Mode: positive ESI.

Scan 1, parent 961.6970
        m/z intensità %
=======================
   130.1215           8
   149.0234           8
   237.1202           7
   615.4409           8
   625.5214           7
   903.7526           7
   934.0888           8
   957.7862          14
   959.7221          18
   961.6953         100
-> No annotation. Eluted at 613 s.

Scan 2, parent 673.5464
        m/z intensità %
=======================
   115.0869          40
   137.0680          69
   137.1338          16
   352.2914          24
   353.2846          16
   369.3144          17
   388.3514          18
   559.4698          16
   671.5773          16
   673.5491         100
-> C39H74N2NaO5+; most likely C39H74N2O5 as [M+Na]+. No structure assigned. This ion alone may not settle the call. Estimated probability 0.89. Eluted at 619 s.
Peak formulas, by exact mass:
  115.0869 = C5H11N2O+
  137.0680 = C5H10N2NaO+
  353.2846 = C25H37O+
  388.3514 = C24H47NNaO+
  673.5491 = C39H74N2NaO5+ precursor

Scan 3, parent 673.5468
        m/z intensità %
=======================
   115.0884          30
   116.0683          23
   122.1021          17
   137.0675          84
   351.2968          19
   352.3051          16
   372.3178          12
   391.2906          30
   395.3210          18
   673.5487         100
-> C39H74N2NaO5+; most likely C39H74N2O5 as [M+Na]+. No structure assigned. This ion alone may not settle the call. Estimated probability 0.89. Eluted at 620 s.
Peak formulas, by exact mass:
  137.0675 = C5H10N2NaO+
  391.2906 = C21H40N2NaO3+
  395.3210 = C21H44N2NaO3+
  673.5487 = C39H74N2NaO5+ precursor

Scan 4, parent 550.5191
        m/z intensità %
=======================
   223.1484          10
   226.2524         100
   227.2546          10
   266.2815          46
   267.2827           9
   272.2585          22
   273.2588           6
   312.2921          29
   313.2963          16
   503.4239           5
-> Tentative formulas, best first: C35H68NO3+ (56% of fragment height). The first would be C35H67NO3 as [M+H]+. Under C35H68NO3+: peaks explained: 273.2588 C20H33+, 272.2585 C16H34NO2+, 266.2815 C18H36N+, 226.2524 C15H32N+. Eluted at 624 s.

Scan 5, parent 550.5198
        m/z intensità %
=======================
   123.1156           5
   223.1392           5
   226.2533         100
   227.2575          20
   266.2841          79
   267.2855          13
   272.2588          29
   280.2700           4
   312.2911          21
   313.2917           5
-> Tentative formulas, best first: C35H68NO3+ (58% of fragment height). The first would be C35H67NO3 as [M+H]+. Under C35H68NO3+: main product ions: 312.2911 C19H38NO2+, 272.2588 C16H34NO2+, 266.2841 C18H36N+, 226.2533 C15H32N+, 123.1156 C9H15+. Eluted at 625 s.

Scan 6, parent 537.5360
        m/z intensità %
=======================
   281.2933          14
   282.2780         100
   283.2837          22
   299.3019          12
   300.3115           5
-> [M+H]+ of C34H68N2O2; a weak lead is N-[2-(hexadecanoylamino)ethyl]hexadecanamide, CCCCCCCCCCCCCCCC(=O)NCCNC(=O)CCCCCCCCCCCCCCC or something close to it. Estimated probability 0.67. Eluted at 626 s.
Possible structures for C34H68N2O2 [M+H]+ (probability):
  N-[2-(hexadecanoylamino)ethyl]hexadecanamide, CCCCCCCCCCCCCCCC(=O)NCCNC(=O)CCCCCCCCCCCCCCC, p=67%
  none of these, p=33%
Peak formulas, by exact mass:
  281.2933 = C18H37N2+
  282.2780 = C18H36NO+

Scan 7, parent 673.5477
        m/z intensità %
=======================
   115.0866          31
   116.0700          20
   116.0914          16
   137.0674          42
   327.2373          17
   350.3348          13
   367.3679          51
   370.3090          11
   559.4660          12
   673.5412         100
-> Ion formula probably C39H74N2NaO5+. This ion alone may not settle the call. Estimated probability 0.68. Eluted at 630 s.
Peak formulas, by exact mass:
  115.0866 = C5H11N2O+
  116.0700 = C5H10NO2+
  137.0674 = C5H10N2NaO+
  367.3679 = C23H47N2O+
  673.5412 = C39H74N2NaO5+ precursor

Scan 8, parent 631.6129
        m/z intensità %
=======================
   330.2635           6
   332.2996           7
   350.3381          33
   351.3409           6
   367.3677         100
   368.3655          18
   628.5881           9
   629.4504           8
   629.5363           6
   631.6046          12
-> [M+H]+ of C41H78N2O2; a weak lead is N-[5-[[(Z)-octadec-9-enoyl]amino]pentyl]octadec-9-enamide, CCCCCCCCC=CCCCCCCCC(=O)NCCCCCNC(=O)CCCCCCCC=CCCCCCCCC or something close to it. Estimated probability 0.57. Eluted at 631 s.
Possible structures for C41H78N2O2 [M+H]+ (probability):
  N-[5-[[(Z)-octadec-9-enoyl]amino]pentyl]octadec-9-enamide, CCCCCCCCC=CCCCCCCCC(=O)NCCCCCNC(=O)CCCCCCCC=CCCCCCCCC, p=57%
  none of these, p=43%
Peak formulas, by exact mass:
  350.3381 = C23H44NO+
  367.3677 = C23H47N2O+
  631.6046 = C41H79N2O2+ precursor

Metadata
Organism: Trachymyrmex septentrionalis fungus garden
Mass spectrometer: maXis
Extract: DCM:MeOH 2:1
Material: fungus garden
Method: C18 UHPLC, maXis Q-TOF ESI
Project: 20180213 NSF FGA metadata MassIVE
Tags: Fungus-growing Ants, Trachymyrmex septentrionalis
Repository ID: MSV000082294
